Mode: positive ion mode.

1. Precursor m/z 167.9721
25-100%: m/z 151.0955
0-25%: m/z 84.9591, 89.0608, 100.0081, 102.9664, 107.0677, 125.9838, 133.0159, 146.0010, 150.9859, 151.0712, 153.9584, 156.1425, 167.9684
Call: Reads as inorganic or metal-containing ion. A better scan would help confirm this. (p = 0.68). Elutes at 0.6 min.

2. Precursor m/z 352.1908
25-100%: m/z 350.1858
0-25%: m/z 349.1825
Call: Tentative composition C22H26NO3+. Much of the strong signal is not assigned to this ion. Elutes at 2.4 min.

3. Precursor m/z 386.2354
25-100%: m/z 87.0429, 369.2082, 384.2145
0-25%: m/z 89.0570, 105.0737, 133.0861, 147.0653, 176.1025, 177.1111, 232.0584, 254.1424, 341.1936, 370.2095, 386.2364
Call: Tentative composition C16H36NO9+. A better scan would help confirm this. Elutes at 2.9 min.

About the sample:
Organism or sample type: Homo sapiens
Mass spectrometer: maXis
Study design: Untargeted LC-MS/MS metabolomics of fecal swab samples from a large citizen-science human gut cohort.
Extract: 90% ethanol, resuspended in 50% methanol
Material: feces
Clinical group: healthy
Project: AmericanGut3K dataset
